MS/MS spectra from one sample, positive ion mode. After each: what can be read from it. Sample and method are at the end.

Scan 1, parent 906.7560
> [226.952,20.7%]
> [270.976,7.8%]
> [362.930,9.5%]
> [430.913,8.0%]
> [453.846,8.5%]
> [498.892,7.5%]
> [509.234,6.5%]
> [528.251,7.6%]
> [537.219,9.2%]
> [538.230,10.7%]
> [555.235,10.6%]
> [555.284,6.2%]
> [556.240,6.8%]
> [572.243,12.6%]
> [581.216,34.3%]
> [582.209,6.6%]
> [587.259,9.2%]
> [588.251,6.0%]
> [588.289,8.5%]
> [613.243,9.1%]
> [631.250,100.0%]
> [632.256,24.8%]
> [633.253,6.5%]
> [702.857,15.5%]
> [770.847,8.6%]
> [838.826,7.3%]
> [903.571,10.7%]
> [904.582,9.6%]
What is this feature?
Ion formula probably C58H100NO6+. Some main peaks are unassigned, so the spectrum may be mixed. RT 617 s.

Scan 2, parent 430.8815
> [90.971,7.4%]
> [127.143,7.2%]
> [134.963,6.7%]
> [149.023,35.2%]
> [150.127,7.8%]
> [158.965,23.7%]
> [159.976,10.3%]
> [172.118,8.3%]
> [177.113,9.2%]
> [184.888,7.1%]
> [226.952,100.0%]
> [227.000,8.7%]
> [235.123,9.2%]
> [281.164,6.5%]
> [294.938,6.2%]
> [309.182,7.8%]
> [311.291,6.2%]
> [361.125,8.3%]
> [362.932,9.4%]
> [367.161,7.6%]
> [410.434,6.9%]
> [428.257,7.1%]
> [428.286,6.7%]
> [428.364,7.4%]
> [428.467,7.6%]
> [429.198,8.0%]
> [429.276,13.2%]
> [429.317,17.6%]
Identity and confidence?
Likely inorganic or metal-containing ion. A better scan would help confirm this. Estimated probability 0.71. RT 654 s.

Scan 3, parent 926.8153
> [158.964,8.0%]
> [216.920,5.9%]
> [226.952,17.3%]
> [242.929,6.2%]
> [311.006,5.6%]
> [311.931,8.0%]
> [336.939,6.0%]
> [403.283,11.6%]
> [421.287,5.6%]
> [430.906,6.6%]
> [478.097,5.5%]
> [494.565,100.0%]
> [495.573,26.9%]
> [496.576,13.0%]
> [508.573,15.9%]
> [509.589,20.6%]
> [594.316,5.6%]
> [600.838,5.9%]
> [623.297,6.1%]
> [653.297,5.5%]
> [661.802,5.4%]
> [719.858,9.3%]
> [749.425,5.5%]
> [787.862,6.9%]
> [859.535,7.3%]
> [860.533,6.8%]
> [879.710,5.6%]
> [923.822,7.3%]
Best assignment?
Ion formula probably C59H108NO6+. Class: Glycerolipids. Estimated probability 0.75. RT 666 s.
Annotated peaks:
- 494.565 C34H72N+
- 421.287 C32H37+
- 403.283 C25H39O4+

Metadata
Organism: Cyanobacteria
Mass spectrometer: maXis
Preparation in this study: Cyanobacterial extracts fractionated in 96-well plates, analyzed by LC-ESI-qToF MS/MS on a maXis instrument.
Sample: method: LC-ESI-qToF MS/MS, maXis
Dataset: Cyanobacteria
Accession: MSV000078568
